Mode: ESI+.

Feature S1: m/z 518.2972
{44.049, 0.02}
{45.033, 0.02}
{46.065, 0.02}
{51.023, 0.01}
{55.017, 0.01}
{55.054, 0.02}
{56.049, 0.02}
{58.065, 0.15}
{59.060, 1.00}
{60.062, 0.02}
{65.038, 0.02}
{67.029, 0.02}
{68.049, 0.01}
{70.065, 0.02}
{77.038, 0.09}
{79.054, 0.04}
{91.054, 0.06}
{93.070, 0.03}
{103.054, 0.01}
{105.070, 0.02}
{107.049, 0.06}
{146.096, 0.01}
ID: By mass alone: 107.049 C7H7O+, 91.054 C7H7+, 77.038 C6H5+, 59.060 C2H7N2+, 58.065 C3H8N+. Formula candidates: C26H40N5O6+ (score 0.14, explains 84%). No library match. Elutes at 5.0 min.

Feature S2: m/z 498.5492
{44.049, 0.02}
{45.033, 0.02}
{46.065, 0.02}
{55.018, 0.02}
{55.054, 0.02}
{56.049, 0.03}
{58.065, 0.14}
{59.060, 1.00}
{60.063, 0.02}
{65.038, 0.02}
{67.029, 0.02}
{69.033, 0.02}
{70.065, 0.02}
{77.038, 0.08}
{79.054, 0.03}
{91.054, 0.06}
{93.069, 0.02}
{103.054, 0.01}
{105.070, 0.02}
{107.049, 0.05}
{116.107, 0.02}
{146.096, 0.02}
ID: By mass alone: 91.054 C7H7+, 77.038 C6H5+, 59.060 C2H7N2+, 58.065 C3H8N+. Formula: undetermined. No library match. Elutes at 5.2 min.

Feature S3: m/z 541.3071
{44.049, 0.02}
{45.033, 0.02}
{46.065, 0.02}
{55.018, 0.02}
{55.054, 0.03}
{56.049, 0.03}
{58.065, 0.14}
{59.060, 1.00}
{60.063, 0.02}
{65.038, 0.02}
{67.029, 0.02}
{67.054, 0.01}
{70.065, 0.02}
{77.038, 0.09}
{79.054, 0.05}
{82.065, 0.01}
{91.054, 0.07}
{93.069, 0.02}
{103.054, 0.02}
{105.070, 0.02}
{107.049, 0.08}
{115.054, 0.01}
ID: By mass alone: 107.049 C7H7O+, 91.054 C7H7+, 77.038 C6H5+, 59.060 C2H7N2+, 58.065 C3H8N+. Formula: undetermined. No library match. Elutes at 4.9 min.

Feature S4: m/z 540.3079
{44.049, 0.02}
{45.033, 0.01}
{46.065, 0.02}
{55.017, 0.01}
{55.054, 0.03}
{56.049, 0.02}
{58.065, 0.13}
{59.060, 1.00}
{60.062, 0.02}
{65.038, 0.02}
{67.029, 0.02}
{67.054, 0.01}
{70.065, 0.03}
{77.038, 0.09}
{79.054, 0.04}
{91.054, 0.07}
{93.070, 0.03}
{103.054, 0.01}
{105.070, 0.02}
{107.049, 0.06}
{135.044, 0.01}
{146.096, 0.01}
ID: By mass alone: 107.049 C7H7O+, 91.054 C7H7+, 77.038 C6H5+, 59.060 C2H7N2+, 58.065 C3H8N+. Formula: undetermined. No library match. Elutes at 5.0 min.

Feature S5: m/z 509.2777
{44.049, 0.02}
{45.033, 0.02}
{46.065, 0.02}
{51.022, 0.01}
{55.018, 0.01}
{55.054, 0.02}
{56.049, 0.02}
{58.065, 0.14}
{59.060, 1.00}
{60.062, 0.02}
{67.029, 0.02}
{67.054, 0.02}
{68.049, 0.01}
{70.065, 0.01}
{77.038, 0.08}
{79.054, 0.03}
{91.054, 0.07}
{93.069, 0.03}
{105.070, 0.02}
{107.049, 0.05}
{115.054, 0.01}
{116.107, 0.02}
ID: By mass alone: 107.049 C7H7O+, 91.054 C7H7+, 77.038 C6H5+, 59.060 C2H7N2+, 58.065 C3H8N+. Formula: undetermined. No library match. Elutes at 5.2 min.

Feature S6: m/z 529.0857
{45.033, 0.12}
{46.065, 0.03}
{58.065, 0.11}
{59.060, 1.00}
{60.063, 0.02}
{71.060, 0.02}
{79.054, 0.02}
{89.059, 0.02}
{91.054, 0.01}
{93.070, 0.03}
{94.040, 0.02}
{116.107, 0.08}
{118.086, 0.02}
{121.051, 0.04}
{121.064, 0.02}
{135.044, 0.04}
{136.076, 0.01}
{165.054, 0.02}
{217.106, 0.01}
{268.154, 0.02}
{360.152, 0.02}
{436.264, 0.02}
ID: By mass alone: 116.107 C6H14NO+, 59.060 C2H7N2+, 58.065 C3H8N+. Formula: undetermined. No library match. Elutes at 5.2 min.

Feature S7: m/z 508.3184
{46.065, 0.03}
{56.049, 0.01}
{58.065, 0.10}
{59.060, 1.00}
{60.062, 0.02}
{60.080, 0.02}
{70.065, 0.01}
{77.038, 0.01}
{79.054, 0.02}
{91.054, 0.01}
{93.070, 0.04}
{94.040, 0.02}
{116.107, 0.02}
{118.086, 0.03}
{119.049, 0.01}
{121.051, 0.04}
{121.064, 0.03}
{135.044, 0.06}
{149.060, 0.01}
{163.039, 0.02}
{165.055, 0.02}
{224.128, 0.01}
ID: By mass alone: 59.060 C2H7N2+, 58.065 C3H8N+. Formula: undetermined. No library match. Elutes at 5.0 min.

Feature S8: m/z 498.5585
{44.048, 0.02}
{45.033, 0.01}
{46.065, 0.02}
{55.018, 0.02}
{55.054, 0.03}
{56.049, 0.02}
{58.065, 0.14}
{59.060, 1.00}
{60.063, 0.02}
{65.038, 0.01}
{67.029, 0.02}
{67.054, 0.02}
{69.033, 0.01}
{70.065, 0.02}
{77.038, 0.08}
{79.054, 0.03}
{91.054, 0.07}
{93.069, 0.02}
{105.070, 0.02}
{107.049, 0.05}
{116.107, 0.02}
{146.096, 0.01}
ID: By mass alone: 91.054 C7H7+, 77.038 C6H5+, 59.060 C2H7N2+, 58.065 C3H8N+. Formula: undetermined. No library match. Elutes at 5.1 min.

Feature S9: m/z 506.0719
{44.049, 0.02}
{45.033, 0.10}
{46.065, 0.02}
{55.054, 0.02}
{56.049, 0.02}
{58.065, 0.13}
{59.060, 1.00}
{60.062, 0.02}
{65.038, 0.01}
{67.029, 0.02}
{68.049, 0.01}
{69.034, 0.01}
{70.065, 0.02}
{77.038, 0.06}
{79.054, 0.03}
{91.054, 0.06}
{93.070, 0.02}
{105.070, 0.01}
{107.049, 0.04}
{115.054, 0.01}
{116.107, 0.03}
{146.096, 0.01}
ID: By mass alone: 91.054 C7H7+, 77.038 C6H5+, 59.060 C2H7N2+, 58.065 C3H8N+. Formula: undetermined. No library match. Elutes at 5.2 min.

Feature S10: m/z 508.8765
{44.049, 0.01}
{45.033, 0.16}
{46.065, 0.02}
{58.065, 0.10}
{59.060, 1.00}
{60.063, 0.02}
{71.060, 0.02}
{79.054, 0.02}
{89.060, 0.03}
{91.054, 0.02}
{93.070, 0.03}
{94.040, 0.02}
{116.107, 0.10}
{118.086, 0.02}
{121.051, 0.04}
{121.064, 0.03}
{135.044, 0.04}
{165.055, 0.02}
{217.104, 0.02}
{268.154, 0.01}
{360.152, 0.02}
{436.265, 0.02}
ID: By mass alone: 116.107 C6H14NO+, 59.060 C2H7N2+, 58.065 C3H8N+. Formula: undetermined. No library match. Elutes at 5.3 min.

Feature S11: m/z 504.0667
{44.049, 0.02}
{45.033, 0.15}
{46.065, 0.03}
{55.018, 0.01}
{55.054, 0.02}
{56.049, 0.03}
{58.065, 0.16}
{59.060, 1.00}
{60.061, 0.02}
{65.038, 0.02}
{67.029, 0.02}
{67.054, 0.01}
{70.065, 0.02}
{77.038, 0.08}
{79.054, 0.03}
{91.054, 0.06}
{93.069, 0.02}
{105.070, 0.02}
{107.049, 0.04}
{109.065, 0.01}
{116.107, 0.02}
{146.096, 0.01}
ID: By mass alone: 91.054 C7H7+, 77.038 C6H5+, 59.060 C2H7N2+, 58.065 C3H8N+. Formula: undetermined. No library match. Elutes at 5.3 min.

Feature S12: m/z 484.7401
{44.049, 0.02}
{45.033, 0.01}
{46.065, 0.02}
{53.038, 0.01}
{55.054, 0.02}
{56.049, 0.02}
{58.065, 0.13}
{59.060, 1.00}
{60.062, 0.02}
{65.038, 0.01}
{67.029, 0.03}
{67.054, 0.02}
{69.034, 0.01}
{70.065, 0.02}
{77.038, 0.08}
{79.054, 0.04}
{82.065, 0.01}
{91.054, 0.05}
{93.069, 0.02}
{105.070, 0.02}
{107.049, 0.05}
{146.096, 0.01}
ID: By mass alone: 107.049 C7H7O+, 91.054 C7H7+, 77.038 C6H5+, 59.060 C2H7N2+, 58.065 C3H8N+. Formula: undetermined. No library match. Elutes at 5.1 min.

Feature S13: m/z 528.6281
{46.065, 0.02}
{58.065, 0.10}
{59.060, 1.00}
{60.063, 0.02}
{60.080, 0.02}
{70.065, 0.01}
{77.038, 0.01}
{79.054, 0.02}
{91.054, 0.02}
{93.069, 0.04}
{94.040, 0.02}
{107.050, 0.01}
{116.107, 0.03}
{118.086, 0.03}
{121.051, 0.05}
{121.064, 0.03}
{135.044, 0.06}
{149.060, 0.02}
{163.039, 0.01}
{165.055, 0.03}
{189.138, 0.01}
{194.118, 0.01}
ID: By mass alone: 59.060 C2H7N2+, 58.065 C3H8N+. Formula: undetermined. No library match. Elutes at 5.1 min.

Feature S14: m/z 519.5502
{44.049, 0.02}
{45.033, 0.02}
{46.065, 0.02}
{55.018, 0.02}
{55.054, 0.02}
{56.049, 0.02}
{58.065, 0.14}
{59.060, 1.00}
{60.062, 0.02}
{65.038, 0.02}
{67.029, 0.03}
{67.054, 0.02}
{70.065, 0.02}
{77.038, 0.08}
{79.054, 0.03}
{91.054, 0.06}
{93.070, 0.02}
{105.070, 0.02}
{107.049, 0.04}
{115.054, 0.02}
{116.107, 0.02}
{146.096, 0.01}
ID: By mass alone: 91.054 C7H7+, 77.038 C6H5+, 59.060 C2H7N2+, 58.065 C3H8N+. Formula: undetermined. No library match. Elutes at 5.2 min.

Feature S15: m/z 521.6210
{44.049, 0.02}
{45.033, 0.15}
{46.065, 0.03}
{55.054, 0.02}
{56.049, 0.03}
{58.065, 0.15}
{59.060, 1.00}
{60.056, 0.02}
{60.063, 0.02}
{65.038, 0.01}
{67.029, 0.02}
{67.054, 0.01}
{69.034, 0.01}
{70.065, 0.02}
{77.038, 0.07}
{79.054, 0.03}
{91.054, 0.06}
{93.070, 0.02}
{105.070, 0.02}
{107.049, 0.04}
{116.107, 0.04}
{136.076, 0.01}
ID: By mass alone: 91.054 C7H7+, 77.038 C6H5+, 59.060 C2H7N2+, 58.065 C3H8N+. Formula: undetermined. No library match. Elutes at 5.3 min.

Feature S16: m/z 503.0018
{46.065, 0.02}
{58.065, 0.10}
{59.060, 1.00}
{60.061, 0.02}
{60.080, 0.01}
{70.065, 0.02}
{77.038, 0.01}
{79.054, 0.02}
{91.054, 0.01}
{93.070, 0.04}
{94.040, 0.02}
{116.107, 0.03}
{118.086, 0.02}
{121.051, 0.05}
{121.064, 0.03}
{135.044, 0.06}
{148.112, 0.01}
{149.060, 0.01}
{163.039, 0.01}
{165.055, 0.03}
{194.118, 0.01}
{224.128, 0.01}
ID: By mass alone: 59.060 C2H7N2+, 58.065 C3H8N+. Formula candidates: C12H17N4O12P2S+ (score 0.09, explains 87%). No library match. Elutes at 5.1 min.

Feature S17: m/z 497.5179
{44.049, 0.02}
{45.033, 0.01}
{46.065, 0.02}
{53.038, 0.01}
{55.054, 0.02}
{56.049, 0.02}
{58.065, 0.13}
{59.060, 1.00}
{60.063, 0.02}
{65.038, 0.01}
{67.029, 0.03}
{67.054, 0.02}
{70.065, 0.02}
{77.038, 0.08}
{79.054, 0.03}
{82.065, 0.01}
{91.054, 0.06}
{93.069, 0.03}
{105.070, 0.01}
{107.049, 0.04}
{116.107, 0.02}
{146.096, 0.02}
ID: By mass alone: 91.054 C7H7+, 77.038 C6H5+, 59.060 C2H7N2+, 58.065 C3H8N+. Formula: undetermined. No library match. Elutes at 5.2 min.

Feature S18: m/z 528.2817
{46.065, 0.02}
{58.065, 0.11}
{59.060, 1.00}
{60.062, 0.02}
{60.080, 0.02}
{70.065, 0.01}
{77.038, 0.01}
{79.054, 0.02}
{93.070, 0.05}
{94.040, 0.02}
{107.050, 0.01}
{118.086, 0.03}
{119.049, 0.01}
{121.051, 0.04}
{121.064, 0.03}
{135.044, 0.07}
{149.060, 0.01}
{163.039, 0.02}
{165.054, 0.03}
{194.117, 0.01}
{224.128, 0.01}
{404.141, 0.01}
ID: By mass alone: 59.060 C2H7N2+, 58.065 C3H8N+. Formula: undetermined. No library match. Elutes at 4.9 min.

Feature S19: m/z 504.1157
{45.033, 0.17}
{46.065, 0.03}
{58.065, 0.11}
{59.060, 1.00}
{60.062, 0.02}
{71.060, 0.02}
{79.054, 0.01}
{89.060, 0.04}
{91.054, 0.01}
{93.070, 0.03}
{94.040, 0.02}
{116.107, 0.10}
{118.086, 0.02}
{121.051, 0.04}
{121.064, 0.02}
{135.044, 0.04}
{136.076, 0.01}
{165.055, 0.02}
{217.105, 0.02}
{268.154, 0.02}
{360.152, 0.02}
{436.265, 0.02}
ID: By mass alone: 116.107 C6H14NO+, 59.060 C2H7N2+, 58.065 C3H8N+. Formula: undetermined. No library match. Elutes at 5.3 min.

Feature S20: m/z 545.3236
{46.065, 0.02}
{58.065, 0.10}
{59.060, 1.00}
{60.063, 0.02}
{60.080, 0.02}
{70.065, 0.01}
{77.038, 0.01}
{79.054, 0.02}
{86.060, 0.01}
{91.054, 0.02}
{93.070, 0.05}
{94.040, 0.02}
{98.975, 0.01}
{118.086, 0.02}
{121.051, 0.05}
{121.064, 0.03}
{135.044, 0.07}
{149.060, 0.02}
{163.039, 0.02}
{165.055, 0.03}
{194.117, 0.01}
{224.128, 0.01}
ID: By mass alone: 93.070 C7H9+, 59.060 C2H7N2+, 58.065 C3H8N+. Formula: undetermined. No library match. Elutes at 5.0 min.

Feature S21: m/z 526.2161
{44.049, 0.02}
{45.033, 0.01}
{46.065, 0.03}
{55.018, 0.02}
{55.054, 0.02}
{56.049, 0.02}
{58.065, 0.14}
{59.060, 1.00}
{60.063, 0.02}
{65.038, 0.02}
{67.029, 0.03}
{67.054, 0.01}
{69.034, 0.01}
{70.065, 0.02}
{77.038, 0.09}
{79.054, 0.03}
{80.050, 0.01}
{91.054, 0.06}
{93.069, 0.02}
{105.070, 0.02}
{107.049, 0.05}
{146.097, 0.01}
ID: By mass alone: 107.049 C7H7O+, 91.054 C7H7+, 77.038 C6H5+, 59.060 C2H7N2+, 58.065 C3H8N+. Formula: undetermined. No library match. Elutes at 5.1 min.

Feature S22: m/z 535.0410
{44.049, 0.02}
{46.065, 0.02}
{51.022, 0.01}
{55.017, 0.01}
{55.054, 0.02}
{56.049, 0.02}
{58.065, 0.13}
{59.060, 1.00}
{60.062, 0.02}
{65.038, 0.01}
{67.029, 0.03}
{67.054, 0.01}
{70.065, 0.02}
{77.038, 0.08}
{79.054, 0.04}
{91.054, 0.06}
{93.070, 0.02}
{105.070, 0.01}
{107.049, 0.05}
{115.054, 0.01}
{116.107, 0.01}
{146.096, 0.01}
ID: By mass alone: 107.049 C7H7O+, 91.054 C7H7+, 77.038 C6H5+, 59.060 C2H7N2+, 58.065 C3H8N+. Formula: undetermined. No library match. Elutes at 5.1 min.

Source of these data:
Organism listed for the study: Water
Method: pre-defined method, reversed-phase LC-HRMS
Material: drinking water passive sampler extract
